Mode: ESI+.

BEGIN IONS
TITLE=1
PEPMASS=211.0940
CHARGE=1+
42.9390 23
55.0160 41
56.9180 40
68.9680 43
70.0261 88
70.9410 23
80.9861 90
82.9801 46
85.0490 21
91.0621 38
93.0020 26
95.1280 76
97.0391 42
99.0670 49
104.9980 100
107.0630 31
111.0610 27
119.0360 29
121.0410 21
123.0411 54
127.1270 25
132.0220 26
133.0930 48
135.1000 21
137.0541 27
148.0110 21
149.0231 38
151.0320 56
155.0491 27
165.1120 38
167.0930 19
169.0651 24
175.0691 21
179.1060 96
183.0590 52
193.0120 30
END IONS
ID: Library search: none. Formula: undetermined. It comes off at 567 s.

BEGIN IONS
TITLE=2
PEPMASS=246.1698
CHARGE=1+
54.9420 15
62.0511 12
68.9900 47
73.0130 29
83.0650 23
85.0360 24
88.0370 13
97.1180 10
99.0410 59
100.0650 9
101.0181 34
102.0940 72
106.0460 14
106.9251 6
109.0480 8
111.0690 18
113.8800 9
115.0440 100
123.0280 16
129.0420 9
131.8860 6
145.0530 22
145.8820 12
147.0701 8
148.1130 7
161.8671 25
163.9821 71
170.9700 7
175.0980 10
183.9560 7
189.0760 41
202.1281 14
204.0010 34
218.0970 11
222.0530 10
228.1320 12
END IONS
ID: Tentative composition C12H24NO4+. This scan alone may not settle the call. Much of the strong signal is not assigned to this ion. It comes off at 567 s.

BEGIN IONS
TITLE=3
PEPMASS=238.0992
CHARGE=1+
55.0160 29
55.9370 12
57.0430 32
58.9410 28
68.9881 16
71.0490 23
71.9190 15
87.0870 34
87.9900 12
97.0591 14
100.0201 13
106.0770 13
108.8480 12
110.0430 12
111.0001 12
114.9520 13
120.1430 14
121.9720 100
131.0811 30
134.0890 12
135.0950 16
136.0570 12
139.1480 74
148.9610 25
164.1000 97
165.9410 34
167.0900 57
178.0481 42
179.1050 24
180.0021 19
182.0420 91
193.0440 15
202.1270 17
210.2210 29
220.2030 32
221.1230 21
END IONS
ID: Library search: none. Formula: undetermined. It comes off at 568 s.

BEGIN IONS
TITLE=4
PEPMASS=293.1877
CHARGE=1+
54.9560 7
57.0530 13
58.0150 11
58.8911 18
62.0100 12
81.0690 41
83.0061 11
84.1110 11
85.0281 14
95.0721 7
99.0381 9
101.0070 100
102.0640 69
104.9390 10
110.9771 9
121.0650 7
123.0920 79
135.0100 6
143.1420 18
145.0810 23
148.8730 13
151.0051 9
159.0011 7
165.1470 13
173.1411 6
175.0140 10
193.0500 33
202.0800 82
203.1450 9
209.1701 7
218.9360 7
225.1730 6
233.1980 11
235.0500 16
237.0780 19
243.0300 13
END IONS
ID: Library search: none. Formula: undetermined. It comes off at 568 s.

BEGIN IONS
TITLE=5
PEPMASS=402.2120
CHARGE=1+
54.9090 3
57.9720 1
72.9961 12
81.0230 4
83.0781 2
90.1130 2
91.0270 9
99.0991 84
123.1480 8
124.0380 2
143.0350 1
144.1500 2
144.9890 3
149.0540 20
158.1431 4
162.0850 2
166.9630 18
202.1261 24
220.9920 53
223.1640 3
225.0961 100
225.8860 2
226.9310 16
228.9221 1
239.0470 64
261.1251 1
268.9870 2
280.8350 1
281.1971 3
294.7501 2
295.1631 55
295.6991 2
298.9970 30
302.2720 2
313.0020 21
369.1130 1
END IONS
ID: Likely siloxane background ion. This scan alone may not settle the call. Estimated probability 0.93. It comes off at 568 s.

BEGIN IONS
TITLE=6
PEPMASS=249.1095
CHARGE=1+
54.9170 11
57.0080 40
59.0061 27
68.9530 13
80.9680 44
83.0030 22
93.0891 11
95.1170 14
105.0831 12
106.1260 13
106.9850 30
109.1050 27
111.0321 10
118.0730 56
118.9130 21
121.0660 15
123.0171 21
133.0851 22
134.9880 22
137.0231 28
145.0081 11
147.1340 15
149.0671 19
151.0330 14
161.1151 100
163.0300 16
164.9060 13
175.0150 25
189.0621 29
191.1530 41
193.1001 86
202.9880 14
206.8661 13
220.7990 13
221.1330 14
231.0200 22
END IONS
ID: Tentative composition C12H18NaO4+. This ion alone may not settle the call. It comes off at 568 s.

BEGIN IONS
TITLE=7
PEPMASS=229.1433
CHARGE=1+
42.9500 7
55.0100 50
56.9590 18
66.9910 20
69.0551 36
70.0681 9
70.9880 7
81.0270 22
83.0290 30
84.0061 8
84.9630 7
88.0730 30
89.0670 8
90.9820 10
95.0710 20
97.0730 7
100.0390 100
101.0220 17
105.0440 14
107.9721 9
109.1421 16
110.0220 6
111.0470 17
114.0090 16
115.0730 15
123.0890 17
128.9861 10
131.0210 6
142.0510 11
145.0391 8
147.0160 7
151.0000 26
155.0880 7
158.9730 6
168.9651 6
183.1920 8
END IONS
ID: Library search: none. Formula: undetermined. It comes off at 568 s.

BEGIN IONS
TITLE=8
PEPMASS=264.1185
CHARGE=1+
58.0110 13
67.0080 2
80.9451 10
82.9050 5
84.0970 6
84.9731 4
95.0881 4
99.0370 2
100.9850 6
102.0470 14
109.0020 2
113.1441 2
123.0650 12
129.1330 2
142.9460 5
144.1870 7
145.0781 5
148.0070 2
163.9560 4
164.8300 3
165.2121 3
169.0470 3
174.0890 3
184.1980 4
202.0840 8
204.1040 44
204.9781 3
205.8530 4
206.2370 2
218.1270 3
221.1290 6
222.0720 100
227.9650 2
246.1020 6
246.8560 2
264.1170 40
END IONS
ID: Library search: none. Formula: undetermined. Mass differences fit C3H6 to 222.0720. It comes off at 569 s.

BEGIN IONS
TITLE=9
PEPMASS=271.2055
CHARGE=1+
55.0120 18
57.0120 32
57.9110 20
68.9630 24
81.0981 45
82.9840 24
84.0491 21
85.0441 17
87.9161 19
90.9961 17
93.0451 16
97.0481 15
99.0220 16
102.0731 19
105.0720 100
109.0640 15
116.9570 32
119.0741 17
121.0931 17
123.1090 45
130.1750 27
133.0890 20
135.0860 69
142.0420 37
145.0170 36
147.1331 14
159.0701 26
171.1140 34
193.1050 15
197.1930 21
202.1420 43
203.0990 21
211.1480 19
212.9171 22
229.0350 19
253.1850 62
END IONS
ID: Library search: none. Formula: undetermined. It comes off at 569 s.

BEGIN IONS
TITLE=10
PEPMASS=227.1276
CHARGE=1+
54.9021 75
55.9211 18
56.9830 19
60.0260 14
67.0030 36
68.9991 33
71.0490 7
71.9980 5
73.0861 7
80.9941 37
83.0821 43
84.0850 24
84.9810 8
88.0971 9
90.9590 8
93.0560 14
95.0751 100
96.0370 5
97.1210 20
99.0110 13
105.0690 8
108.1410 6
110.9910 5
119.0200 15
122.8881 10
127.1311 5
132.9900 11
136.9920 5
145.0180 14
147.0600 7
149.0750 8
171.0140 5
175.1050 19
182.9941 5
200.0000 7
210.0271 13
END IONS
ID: Tentative composition C12H19O4+. Much of the strong signal is not assigned to this ion. It comes off at 569 s.

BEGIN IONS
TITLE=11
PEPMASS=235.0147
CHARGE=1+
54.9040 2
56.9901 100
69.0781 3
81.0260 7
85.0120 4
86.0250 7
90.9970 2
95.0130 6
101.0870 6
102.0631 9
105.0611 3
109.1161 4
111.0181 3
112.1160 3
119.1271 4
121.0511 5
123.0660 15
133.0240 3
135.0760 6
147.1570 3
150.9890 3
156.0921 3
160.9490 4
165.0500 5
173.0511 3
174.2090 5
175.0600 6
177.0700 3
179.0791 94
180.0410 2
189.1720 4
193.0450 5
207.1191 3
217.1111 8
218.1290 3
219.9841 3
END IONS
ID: Tentative composition C8H8N2NaO3S+. This ion alone may not settle the call. It comes off at 569 s.

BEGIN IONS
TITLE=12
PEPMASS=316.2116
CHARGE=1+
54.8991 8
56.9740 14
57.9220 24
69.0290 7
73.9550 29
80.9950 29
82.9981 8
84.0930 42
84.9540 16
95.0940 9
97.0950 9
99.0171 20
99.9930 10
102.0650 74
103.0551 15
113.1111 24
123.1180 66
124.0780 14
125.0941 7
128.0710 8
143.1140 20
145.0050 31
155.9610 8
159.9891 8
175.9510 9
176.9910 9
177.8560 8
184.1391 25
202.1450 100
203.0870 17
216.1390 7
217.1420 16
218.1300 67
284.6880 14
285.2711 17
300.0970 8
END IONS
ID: Tentative composition C16H30NO5+. This scan alone may not settle the call. Much of the strong signal is not assigned to this ion. It comes off at 569 s.

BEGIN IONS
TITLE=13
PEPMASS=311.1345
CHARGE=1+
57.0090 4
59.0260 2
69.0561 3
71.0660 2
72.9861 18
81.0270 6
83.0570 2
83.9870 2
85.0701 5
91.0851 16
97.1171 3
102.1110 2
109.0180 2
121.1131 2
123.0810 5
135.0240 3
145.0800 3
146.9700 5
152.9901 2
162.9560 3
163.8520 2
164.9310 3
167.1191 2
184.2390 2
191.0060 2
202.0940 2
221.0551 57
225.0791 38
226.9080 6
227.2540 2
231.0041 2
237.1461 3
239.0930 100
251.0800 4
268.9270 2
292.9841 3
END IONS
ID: Likely siloxane background ion. This scan alone may not settle the call. Estimated probability 0.93. It comes off at 569 s.

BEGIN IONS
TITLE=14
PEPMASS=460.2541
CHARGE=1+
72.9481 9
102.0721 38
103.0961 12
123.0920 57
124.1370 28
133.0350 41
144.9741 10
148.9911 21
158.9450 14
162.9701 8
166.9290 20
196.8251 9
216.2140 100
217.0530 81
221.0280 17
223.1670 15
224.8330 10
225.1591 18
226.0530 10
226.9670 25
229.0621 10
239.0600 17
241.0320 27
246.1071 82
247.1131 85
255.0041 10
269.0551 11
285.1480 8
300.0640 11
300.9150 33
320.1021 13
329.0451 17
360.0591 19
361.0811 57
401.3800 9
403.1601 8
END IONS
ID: Tentative composition C22H38NO9+. This scan alone may not settle the call. Much of the strong signal is not assigned to this ion. It comes off at 570 s.

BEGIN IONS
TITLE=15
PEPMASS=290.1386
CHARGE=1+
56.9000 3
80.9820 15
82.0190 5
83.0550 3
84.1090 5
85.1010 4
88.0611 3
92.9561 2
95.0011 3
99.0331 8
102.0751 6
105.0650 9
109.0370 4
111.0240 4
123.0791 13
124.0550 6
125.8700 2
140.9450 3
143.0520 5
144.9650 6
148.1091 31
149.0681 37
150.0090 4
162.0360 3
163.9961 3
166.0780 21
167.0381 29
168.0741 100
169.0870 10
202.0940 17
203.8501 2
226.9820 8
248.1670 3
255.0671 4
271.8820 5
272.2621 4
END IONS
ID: Tentative composition C16H20NO4+. It comes off at 570 s.

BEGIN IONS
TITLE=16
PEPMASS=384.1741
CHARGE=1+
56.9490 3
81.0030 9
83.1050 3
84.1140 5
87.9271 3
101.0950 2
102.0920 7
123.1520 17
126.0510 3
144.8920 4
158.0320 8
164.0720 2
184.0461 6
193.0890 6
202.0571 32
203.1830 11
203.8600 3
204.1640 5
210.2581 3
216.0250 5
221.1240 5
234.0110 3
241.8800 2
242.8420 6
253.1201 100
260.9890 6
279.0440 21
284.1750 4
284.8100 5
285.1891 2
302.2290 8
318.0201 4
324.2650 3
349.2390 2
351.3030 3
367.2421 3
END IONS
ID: [M+H]+ of C21H25N3O2S, probably Quetiapine, OCCOCCN1CCN(C2=Nc3ccccc3Sc3ccccc32)CC1. Class: Benzothiazepines. This scan alone may not settle the call. Estimated probability 0.86. It comes off at 570 s.
Peak assignments: 253.1201 C15H15N3O+•; 102.0920 C5H12NO+
Possible structures for C21H25N3O2S [M+H]+ (probability): Quetiapine, OCCOCCN1CCN(C2=Nc3ccccc3Sc3ccccc32)CC1: 0.86; not listed: 0.14

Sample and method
Source: Homo sapiens
Mass spectrometer: Orbitrap Eclipse
Sample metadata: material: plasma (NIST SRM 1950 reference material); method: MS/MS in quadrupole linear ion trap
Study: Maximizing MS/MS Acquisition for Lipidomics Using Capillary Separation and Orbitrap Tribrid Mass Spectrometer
